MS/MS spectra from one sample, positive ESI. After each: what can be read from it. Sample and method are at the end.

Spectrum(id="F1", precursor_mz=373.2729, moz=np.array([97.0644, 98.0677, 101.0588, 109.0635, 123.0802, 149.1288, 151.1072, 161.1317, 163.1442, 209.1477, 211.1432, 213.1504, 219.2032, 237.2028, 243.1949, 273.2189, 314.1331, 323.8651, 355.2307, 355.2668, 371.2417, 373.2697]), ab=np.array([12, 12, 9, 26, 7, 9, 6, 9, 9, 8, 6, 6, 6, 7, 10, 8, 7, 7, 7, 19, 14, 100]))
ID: Fragments with one fitting formula: 161.1317 C12H17+, 151.1072 C5H15N2O3+. It comes off at 361 s.

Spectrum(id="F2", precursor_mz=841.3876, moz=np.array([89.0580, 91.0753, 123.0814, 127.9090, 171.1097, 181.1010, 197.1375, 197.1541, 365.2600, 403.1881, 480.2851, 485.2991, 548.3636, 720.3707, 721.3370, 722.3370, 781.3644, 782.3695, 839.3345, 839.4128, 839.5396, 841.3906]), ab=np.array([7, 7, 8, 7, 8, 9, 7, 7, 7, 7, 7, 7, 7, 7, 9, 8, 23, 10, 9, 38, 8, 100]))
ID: Neutral losses: C2H4O2 to 781.3644. Fragments with one fitting formula: 91.0753 C4H11O2+. It comes off at 364 s.

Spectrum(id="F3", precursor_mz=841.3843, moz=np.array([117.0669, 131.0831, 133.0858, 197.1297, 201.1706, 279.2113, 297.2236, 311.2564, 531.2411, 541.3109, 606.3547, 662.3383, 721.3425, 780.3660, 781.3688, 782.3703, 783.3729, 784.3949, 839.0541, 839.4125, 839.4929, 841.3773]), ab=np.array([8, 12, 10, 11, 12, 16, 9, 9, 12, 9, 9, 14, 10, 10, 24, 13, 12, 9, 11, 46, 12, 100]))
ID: Tentative composition C39H62NaO18+. This ion alone may not settle the call. It comes off at 364 s.

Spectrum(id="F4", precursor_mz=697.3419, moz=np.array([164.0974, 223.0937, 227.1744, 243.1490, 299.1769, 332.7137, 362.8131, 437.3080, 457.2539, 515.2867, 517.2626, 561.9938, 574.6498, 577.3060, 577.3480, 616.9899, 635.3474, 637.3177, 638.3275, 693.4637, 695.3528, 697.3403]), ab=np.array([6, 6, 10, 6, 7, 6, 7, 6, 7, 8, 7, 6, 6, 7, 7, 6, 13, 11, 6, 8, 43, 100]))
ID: Tentative composition C33H54NaO14+. This scan alone may not settle the call. It comes off at 365 s.

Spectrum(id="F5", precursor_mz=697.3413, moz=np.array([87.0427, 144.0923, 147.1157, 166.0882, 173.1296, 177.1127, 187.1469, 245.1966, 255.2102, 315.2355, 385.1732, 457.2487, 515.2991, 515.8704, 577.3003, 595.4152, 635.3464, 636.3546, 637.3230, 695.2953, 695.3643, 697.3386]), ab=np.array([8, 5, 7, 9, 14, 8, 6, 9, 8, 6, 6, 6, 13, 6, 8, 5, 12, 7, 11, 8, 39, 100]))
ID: Tentative composition C33H54NaO14+. This scan alone may not settle the call. It comes off at 366 s.

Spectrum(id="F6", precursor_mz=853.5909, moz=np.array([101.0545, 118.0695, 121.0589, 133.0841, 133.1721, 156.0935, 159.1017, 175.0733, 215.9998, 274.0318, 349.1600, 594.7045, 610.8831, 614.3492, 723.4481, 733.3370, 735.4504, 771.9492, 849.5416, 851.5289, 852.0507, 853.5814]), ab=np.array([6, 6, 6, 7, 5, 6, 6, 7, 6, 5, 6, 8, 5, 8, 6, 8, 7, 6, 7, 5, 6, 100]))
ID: Tentative composition C42H86NaO15+. This ion alone may not settle the call. It comes off at 366 s.

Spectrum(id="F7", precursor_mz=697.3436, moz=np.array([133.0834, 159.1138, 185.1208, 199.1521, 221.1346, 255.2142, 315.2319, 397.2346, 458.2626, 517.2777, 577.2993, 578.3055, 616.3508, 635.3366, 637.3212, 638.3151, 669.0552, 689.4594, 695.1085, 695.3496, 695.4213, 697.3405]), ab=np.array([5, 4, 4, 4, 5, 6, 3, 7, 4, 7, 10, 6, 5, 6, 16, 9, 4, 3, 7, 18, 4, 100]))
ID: Tentative composition C33H54NaO14+. This scan alone may not settle the call. It comes off at 368 s.

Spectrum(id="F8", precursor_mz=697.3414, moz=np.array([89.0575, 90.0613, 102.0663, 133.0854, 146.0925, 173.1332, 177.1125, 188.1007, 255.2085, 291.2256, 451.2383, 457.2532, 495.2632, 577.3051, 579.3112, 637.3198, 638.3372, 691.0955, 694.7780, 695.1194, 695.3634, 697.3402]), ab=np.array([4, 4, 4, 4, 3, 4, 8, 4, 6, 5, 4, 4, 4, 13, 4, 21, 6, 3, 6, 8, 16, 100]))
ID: Tentative composition C33H54NaO14+. This scan alone may not settle the call. It comes off at 369 s.

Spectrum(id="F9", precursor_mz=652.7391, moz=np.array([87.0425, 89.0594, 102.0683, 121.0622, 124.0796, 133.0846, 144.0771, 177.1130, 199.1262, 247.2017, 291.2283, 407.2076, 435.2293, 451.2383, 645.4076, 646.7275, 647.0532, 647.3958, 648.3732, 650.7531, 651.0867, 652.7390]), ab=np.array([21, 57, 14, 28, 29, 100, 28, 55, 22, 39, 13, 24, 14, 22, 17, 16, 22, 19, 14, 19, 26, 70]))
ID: Fragments with one fitting formula: 89.0594 C4H9O2+. Possible markers: 89.0594 (polyethylene glycol unit). It comes off at 371 s.

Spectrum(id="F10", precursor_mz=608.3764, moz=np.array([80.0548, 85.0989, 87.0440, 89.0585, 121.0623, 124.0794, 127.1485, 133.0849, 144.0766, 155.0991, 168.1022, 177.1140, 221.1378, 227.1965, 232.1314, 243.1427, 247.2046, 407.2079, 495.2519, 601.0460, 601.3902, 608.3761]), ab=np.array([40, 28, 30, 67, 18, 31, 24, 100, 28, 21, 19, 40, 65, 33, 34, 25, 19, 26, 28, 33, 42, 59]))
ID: Fragments with one fitting formula: 127.1485 C9H19+, 87.0440 C4H7O2+. It comes off at 371 s.

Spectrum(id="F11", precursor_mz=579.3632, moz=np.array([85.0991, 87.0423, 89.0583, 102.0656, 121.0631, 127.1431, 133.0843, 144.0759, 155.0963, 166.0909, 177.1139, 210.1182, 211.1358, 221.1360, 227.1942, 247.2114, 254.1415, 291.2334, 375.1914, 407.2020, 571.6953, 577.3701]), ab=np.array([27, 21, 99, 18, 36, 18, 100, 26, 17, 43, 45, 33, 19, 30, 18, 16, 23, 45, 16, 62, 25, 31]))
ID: Fragments with one fitting formula: 144.0759 C5H10N3O2+, 102.0656 C3H8N3O+. It comes off at 372 s.

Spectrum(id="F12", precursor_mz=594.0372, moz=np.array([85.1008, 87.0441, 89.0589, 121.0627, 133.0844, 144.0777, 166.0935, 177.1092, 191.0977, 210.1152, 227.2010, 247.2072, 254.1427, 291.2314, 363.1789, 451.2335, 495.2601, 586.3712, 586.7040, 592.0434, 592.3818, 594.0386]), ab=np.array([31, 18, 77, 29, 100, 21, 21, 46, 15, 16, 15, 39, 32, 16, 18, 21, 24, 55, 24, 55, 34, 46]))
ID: Fragments with one fitting formula: 89.0589 C4H9O2+, 87.0441 C4H7O2+, 85.1008 C6H13+. Possible markers: 89.0589 (polyethylene glycol unit). It comes off at 373 s.

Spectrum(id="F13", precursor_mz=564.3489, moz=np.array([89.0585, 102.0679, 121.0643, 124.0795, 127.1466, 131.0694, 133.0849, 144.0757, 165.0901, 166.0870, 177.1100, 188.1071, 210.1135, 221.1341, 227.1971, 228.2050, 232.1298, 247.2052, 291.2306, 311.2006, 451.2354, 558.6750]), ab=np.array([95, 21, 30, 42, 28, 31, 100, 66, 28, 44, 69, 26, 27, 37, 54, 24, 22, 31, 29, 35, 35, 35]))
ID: Fragments with one fitting formula: 166.0870 C9H12NO2+, 144.0757 C5H10N3O2+. It comes off at 373 s.

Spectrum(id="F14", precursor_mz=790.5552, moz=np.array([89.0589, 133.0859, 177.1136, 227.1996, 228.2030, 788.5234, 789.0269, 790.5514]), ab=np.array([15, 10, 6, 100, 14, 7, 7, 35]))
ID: Likely CCCCCCCCCCCC(=O)OCCOCCOCCOCCOCCOCCOCCOCCOCCOCCOCCOCCOCCO or a close isomer (C38H76O15, [M+NH4]+). Likely class: Fatty Acyls. It comes off at 374 s.
Chance of each structure for C38H76O15 [M+NH4]+: CCCCCCCCCCCC(=O)OCCOCCOCCOCCOCCOCCOCCOCCOCCOCCOCCOCCOCCO: 0.73; none of these: 0.27
Peak formulas, by exact mass: 790.5514 precursor; 227.1996 C14H27O2+; 133.0859 C6H13O3+; 89.0589 C4H9O2+

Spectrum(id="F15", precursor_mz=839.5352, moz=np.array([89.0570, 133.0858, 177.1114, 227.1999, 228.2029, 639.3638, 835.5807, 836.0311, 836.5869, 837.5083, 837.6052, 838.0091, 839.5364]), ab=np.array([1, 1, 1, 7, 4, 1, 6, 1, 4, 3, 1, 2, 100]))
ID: [M+Na]+ of C40H80O16; a weak lead is CCCCCCCCCCCC(=O)OCCOCCOCCOCCOCCOCCOCCOCCOCCOCCOCCOCCOCCOCCO or something close to it. It comes off at 375 s.

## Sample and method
Species: Homo sapiens
Instrument: maXis impact HD
Material: stool (fecal swab)
Extract: 90% ethanol-water
Method: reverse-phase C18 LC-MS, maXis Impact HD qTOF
Study: American Gut Phase 1 - Metabolomics
